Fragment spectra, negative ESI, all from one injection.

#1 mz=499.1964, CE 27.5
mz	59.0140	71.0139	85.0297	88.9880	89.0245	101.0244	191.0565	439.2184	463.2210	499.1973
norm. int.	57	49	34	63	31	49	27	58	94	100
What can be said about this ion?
The ion is C21H36ClO11-. Estimated probability 0.96.
Peak assignments: 499.1973: C21H36ClO11- (precursor); 439.2184: C19H35O11- (C2HCl lost); 191.0565: C7H11O6-; 101.0244: C4H5O3-; 89.0245: C3H5O3-; 88.9880: C2HO4-; 85.0297: C4H5O2-; 71.0139: C3H3O2-; 59.0140: C2H3O2-

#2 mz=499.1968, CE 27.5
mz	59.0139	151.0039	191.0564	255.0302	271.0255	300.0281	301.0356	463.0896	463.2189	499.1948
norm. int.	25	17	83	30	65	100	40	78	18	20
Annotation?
Fragments with one fitting formula: 59.0139 C2H3O2-.

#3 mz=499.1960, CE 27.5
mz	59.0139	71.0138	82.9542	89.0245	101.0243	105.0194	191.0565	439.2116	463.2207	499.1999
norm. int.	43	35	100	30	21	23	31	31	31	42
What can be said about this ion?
Precursor loses HCl to 463.2207. Fragments with one fitting formula: 105.0194 C3H5O4-, 101.0243 C4H5O3-, 89.0245 C3H5O3-, 71.0138 C3H3O2-, 59.0139 C2H3O2-. Possible markers: 89.0245 (lactate).

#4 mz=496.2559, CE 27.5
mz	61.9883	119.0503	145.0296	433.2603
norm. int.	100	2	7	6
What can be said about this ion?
Ion formula probably C25H38NO9-. Estimated probability 0.56.
Peak assignments: 145.0296: C9H5O2-

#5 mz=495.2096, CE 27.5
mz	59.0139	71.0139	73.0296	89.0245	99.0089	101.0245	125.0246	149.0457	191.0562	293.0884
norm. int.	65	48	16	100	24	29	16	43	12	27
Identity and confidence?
Ion formula probably C21H35O13-. Estimated probability 0.84.
Peak assignments: 293.0884: C11H17O9-; 191.0562: C7H11O6-; 149.0457: C5H9O5-; 125.0246: C6H5O3-; 101.0245: C4H5O3-; 99.0089: C4H3O3-; 89.0245: C3H5O3-; 73.0296: C3H5O2-; 71.0139: C3H3O2-; 59.0139: C2H3O2-

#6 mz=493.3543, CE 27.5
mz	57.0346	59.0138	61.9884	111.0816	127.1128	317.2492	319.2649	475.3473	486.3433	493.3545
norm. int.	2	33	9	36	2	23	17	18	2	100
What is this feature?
Candidate ion formulas, none certain: C29H49O6-, score 0.73; C30H45N4O2-, score 0.27. Under C29H49O6-: fragment formulas: 319.2649 C21H35O2-, 317.2492 C21H33O2-, 127.1128 C8H15O-, 111.0816 C7H11O-, 59.0138 C2H3O2-, 57.0346 C3H5O-.

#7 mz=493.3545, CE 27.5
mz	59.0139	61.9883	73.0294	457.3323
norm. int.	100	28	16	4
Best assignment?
Fragments with one fitting formula: 73.0294 C3H5O2-, 59.0139 C2H3O2-.

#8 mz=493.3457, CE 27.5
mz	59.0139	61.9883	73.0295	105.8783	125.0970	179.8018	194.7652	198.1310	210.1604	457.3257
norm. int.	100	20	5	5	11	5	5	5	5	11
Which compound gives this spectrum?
Precursor loses 2 H2O to 457.3257. Fragments with one fitting formula: 125.0970 C8H13O-, 59.0139 C2H3O2-.

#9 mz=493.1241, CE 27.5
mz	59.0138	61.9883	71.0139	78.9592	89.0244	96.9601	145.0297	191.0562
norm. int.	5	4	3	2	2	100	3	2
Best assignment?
Candidate ion formulas, none certain: C17H25N4O11S-, score 0.09.

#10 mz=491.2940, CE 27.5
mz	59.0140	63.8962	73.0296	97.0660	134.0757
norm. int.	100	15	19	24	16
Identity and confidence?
Fragments with one fitting formula: 97.0660 C6H9O-, 73.0296 C3H5O2-, 59.0140 C2H3O2-.

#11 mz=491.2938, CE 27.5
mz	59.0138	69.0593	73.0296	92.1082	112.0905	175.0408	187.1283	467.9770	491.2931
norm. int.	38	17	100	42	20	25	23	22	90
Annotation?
Fragments with one fitting formula: 73.0296 C3H5O2-, 59.0138 C2H3O2-.

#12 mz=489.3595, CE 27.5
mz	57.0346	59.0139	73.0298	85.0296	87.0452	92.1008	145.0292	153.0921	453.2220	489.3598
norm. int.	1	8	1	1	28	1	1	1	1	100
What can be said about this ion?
Fragments with one fitting formula: 87.0452 C4H7O2-, 59.0139 C2H3O2-. Candidate ion formulas, none certain: C30H49O5-, score 0.49.

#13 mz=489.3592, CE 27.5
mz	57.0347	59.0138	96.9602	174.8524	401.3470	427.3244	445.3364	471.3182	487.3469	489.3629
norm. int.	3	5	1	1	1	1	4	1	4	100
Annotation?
Fragments with one fitting formula: 59.0138 C2H3O2-, 57.0347 C3H5O-.

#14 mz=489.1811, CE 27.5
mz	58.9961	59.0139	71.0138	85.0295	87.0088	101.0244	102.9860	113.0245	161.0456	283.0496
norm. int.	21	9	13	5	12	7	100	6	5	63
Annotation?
Fragments with one fitting formula: 161.0456 C6H9O5-, 113.0245 C5H5O3-, 101.0244 C4H5O3-, 87.0088 C3H3O3-, 85.0295 C4H5O2-, 71.0138 C3H3O2-, 59.0139 C2H3O2-. Candidate ion formulas, none certain: C23H29N4O6S-, score 0.34.

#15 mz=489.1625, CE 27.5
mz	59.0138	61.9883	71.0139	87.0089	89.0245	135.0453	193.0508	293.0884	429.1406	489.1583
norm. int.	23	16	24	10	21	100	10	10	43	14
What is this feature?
Ion formula probably C21H29O13-. Estimated probability 0.72.
Peak assignments: 489.1583: C21H29O13- (precursor); 429.1406: C19H25O11- (C2H4O2 lost); 293.0884: C11H17O9- (C10H12O4 lost); 193.0508: C10H9O4-; 135.0453: C8H7O2-; 89.0245: C3H5O3-; 87.0089: C3H3O3-; 71.0139: C3H3O2-; 59.0138: C2H3O2-

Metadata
Source given for the study: Crataegus pinnatifida
Mass spectrometer: Q Exactive
Study: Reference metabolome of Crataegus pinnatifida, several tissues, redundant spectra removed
